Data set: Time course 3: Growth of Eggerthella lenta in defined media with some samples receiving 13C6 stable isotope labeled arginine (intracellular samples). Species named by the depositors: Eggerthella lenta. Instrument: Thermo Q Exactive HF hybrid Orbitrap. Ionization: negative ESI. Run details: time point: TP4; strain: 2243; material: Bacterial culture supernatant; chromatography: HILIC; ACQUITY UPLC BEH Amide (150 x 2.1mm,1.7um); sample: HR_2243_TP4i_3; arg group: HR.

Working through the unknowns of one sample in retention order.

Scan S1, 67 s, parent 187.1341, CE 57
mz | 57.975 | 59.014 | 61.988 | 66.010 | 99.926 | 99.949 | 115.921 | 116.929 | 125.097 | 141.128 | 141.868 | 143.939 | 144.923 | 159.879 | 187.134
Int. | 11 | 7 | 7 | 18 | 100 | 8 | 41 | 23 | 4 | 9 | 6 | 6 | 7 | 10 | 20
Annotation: No annotation. The spectrum may be mixed.

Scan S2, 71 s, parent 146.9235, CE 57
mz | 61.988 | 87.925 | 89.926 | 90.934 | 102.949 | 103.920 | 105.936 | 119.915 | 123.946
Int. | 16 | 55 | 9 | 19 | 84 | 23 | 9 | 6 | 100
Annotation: Reads as inorganic or metal-containing ion. Estimated probability 0.80. The spectrum may be mixed.

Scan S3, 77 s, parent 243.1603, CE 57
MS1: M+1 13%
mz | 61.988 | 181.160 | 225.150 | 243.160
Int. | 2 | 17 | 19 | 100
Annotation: Likely Brassylic acid, O=C(O)CCCCCCCCCCCC(=O)O or a close isomer (C13H24O4, [M-H]-). Estimated probability 0.86.
Candidates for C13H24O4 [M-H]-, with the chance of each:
Brassylic acid, O=C(O)CCCCCCCCCCCC(=O)O (0.86)
none of these (0.14)
Peak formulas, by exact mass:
181.160: C12H21O- loss of CH2O3
225.150: C13H21O3- loss of H2O
243.160: precursor

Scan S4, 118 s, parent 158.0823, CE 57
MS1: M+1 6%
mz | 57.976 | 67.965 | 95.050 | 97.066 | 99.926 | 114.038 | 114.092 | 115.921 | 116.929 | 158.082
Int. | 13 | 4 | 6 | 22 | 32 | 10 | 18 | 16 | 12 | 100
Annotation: C7H12NO3-; most likely C7H13NO3 as [M-H]-. No structure assigned.

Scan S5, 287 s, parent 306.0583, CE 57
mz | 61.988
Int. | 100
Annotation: No annotation.

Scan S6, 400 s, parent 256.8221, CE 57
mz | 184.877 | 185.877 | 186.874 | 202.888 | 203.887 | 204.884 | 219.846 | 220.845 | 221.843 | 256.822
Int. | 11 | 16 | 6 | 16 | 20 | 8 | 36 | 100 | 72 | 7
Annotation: Reads as inorganic or metal-containing ion. Estimated probability 0.80.

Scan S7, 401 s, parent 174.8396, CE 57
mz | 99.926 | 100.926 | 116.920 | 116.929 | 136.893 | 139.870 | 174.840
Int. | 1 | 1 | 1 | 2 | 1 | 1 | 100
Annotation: Reads as inorganic or metal-containing ion. Estimated probability 0.80.

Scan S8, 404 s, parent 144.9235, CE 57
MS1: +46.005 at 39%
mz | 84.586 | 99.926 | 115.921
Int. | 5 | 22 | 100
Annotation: Reads as inorganic or metal-containing ion. Estimated probability 0.80.

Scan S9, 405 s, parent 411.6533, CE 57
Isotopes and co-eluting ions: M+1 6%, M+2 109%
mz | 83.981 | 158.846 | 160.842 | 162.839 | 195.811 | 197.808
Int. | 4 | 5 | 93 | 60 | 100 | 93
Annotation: Reads as inorganic or metal-containing ion. Estimated probability 0.80.

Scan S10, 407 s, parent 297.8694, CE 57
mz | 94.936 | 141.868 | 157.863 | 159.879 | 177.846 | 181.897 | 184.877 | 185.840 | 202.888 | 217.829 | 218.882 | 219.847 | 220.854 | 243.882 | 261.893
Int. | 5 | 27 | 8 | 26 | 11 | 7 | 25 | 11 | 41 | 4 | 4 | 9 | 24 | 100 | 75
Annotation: Reads as inorganic or metal-containing ion. Estimated probability 0.80.

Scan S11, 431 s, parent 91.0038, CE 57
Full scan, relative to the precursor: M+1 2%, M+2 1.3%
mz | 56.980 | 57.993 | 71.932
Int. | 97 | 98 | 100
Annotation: Tentative composition C2H3O4-. Some main peaks are unassigned, so the spectrum may be mixed.

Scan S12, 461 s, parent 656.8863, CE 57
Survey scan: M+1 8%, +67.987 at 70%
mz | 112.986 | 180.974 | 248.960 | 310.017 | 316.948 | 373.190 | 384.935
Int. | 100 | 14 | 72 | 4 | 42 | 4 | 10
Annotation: Reads as inorganic or metal-containing ion. Estimated probability 0.80.

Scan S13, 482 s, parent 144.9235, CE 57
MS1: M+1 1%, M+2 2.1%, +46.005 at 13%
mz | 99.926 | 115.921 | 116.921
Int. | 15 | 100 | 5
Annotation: Reads as inorganic or metal-containing ion. Estimated probability 0.80.

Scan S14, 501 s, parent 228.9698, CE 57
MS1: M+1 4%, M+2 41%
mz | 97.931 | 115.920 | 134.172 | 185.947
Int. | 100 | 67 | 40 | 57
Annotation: Reads as inorganic or metal-containing ion. Estimated probability 0.65.

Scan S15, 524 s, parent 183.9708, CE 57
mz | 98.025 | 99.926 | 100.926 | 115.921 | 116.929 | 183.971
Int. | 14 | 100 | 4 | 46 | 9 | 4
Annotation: Reads as inorganic or metal-containing ion. Estimated probability 0.80.
